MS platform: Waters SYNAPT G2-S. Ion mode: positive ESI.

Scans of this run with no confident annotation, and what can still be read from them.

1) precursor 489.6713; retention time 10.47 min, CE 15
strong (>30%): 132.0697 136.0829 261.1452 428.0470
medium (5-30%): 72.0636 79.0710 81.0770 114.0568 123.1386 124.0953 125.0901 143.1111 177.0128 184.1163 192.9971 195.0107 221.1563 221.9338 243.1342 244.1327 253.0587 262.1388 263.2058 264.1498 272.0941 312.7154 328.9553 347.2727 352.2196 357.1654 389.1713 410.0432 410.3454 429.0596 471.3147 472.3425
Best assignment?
Likely multiply charged ion. Another ion of the same compound would help confirm this.

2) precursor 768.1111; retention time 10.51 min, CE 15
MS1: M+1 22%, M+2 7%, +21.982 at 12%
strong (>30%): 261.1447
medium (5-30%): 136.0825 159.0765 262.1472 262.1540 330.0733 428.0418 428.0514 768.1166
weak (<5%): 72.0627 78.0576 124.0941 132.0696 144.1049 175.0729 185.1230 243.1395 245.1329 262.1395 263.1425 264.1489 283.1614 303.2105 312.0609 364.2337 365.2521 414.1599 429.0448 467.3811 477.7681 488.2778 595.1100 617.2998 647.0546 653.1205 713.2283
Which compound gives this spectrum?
[M+H]+ of C21H36N7O16P3S; best candidate, uncertain: Coenzyme a, CC(C)(COP(=O)(O)OP(=O)(O)OCC1OC(n2cnc3c(N)ncnc32)C(O)C1OP(=O)(O)O)C(O)C(=O)NCCC(=O)NCCS. This scan alone may not settle the call.
Peaks: 768.1166: C21H37N7O16P3S+ (precursor); 159.0765: C6H11N2O3+
Chance of each structure for C21H36N7O16P3S [M+H]+: Coenzyme a, CC(C)(COP(=O)(O)OP(=O)(O)OCC1OC(n2cnc3c(N)ncnc32)C(O)C1OP(=O)(O)O)C(O)C(=O)NCCC(=O)NCCS: 56%; CC(C)(COP(=O)(O)OP(=O)(O)OCC1OC(n2cnc3c(N)ncnc32)C(OP(=O)(O)O)C1O)C(O)C(=O)NCCC(=O)NCCS: 5%; CC(C)(CC(O)C(=O)NCCC(=O)NCCS)OP(=O)(O)OP(=O)(O)OCC1OC(n2cnc3c(N)ncnc32)C(O)C1OP(=O)(O)O: 4%; CC(C)(COP(=O)(OCC1OC(n2cnc3c(N)ncnc32)C(O)C1OP(=O)(O)O)OP(=O)(O)O)C(O)C(=O)NCCC(=O)NCCS: 3%; something else: 32%

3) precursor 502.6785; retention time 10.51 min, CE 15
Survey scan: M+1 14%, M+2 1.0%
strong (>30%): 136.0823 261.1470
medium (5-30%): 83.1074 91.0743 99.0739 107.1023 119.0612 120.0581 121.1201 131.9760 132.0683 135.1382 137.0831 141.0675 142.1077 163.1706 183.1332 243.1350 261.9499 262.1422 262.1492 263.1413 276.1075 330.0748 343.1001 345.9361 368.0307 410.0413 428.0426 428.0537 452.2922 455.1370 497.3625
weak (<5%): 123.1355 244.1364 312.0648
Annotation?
Likely multiply charged ion. Another ion of the same compound would help confirm this.

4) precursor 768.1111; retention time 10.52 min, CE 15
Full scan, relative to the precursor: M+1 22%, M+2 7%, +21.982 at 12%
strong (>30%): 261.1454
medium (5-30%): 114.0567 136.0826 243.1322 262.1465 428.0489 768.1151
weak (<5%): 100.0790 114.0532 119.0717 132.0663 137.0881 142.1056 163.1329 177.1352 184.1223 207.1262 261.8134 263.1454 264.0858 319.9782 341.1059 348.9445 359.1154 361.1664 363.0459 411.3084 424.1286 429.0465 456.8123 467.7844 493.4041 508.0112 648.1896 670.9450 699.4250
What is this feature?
[M+H]+ of C21H36N7O16P3S; best candidate, uncertain: Coenzyme a, CC(C)(COP(=O)(O)OP(=O)(O)OCC1OC(n2cnc3c(N)ncnc32)C(O)C1OP(=O)(O)O)C(O)C(=O)NCCC(=O)NCCS. This scan alone may not settle the call.
Chance of each structure for C21H36N7O16P3S [M+H]+: Coenzyme a, CC(C)(COP(=O)(O)OP(=O)(O)OCC1OC(n2cnc3c(N)ncnc32)C(O)C1OP(=O)(O)O)C(O)C(=O)NCCC(=O)NCCS: 55%; CC(C)(COP(=O)(O)OP(=O)(O)OCC1OC(n2cnc3c(N)ncnc32)C(OP(=O)(O)O)C1O)C(O)C(=O)NCCC(=O)NCCS: 5%; CC(C)(CC(O)C(=O)NCCC(=O)NCCS)OP(=O)(O)OP(=O)(O)OCC1OC(n2cnc3c(N)ncnc32)C(O)C1OP(=O)(O)O: 4%; CC(C)(COP(=O)(OCC1OC(n2cnc3c(N)ncnc32)C(O)C1OP(=O)(O)O)OP(=O)(O)O)C(O)C(=O)NCCC(=O)NCCS: 3%; something else: 33%

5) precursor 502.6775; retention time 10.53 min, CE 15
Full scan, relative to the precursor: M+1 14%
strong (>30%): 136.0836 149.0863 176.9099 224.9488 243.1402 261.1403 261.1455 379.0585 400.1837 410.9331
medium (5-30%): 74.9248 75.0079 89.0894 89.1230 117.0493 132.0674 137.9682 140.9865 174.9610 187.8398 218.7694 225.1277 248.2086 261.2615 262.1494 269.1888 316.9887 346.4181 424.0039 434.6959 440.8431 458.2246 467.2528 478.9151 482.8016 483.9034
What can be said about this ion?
Likely multiply charged ion. Another ion of the same compound would help confirm this.

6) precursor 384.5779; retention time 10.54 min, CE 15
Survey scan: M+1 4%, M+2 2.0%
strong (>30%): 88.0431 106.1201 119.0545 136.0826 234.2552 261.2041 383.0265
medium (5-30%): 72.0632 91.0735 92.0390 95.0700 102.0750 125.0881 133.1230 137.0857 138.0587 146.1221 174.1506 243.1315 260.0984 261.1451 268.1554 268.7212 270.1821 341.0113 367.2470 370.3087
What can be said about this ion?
No confident match or formula.

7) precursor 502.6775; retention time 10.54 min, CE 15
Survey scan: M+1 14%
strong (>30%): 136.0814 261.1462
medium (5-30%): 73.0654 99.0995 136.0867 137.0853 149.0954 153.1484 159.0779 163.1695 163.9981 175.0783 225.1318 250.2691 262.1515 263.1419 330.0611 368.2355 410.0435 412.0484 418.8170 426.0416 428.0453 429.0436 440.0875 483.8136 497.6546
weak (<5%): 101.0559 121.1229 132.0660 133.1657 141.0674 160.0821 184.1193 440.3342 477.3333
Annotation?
Likely multiply charged ion. Another ion of the same compound would help confirm this.

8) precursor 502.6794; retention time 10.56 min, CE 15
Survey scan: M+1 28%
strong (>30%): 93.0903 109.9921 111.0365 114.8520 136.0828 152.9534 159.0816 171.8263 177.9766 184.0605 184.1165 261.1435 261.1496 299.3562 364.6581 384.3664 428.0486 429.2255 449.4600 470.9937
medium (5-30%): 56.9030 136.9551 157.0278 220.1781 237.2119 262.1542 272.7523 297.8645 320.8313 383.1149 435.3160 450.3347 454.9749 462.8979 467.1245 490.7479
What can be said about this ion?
Likely multiply charged ion. Another ion of the same compound would help confirm this.

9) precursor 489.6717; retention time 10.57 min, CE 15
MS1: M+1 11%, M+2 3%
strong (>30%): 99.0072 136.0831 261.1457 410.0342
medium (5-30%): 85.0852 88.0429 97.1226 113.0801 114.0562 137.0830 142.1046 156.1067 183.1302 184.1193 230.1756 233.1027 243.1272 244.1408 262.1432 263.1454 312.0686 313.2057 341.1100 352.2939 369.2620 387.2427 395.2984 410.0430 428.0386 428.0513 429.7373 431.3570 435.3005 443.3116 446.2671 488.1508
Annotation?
Unassigned.

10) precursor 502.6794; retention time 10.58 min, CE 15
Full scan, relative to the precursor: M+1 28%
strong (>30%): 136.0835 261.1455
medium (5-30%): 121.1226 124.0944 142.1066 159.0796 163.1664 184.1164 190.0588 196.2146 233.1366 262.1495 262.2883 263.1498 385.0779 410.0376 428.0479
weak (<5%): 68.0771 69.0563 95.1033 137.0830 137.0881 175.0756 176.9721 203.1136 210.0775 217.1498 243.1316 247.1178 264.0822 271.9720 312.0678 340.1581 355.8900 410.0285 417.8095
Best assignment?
Likely multiply charged ion. Another ion of the same compound would help confirm this.

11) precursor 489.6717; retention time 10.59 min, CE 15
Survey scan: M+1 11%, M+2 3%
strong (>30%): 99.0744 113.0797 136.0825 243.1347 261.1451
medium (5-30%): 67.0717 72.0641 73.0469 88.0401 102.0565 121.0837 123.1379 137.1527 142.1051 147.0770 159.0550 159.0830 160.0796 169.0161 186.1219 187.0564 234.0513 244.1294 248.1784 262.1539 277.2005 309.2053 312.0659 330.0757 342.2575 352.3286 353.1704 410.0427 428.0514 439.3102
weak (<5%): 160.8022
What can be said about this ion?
No annotation.

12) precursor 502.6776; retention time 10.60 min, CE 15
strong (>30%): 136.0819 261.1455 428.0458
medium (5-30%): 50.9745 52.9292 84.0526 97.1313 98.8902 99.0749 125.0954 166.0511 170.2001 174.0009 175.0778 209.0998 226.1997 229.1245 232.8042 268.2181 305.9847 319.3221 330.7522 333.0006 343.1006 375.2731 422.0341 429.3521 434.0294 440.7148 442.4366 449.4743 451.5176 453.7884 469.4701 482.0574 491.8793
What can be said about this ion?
Likely multiply charged ion. Another ion of the same compound would help confirm this.

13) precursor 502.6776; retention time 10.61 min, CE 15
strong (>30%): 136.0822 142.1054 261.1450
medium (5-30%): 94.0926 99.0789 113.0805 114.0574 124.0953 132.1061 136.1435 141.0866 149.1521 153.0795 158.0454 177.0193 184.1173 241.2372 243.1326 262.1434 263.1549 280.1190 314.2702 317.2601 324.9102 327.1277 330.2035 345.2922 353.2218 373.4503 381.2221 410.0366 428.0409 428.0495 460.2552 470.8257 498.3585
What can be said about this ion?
Likely multiply charged ion. Another ion of the same compound would help confirm this.

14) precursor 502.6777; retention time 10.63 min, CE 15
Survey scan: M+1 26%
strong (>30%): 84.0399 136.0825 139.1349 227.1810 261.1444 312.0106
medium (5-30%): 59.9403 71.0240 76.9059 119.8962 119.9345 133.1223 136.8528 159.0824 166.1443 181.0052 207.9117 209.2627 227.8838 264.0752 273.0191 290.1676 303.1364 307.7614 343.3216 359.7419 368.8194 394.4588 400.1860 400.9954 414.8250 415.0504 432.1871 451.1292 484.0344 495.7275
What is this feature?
Likely multiply charged ion. Another ion of the same compound would help confirm this.

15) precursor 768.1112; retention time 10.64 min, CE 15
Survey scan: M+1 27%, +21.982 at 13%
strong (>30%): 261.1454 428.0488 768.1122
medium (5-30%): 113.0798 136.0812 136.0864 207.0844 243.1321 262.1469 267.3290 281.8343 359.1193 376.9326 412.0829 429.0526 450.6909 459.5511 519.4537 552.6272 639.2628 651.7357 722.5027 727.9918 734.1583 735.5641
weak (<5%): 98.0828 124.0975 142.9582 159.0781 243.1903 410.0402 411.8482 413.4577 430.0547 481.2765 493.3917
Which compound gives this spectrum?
[M+H]+ of C21H36N7O16P3S; best candidate, uncertain: Coenzyme a, CC(C)(COP(=O)(O)OP(=O)(O)OCC1OC(n2cnc3c(N)ncnc32)C(O)C1OP(=O)(O)O)C(O)C(=O)NCCC(=O)NCCS. This scan alone may not settle the call.
Peaks: 768.1122: C21H37N7O16P3S+ (precursor); 113.0798: C4H9N4+
Chance of each structure for C21H36N7O16P3S [M+H]+: Coenzyme a, CC(C)(COP(=O)(O)OP(=O)(O)OCC1OC(n2cnc3c(N)ncnc32)C(O)C1OP(=O)(O)O)C(O)C(=O)NCCC(=O)NCCS: 58%; CC(C)(COP(=O)(O)OP(=O)(O)OCC1OC(n2cnc3c(N)ncnc32)C(OP(=O)(O)O)C1O)C(O)C(=O)NCCC(=O)NCCS: 5%; something else: 37%

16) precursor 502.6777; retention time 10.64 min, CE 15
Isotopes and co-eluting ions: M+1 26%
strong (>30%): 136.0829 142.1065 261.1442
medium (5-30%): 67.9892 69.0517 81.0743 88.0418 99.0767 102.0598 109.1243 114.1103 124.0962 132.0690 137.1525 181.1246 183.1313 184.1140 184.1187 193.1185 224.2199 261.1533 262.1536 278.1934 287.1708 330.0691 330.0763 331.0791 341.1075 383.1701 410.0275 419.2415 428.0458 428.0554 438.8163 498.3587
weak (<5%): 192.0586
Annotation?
Likely multiply charged ion. Another ion of the same compound would help confirm this.
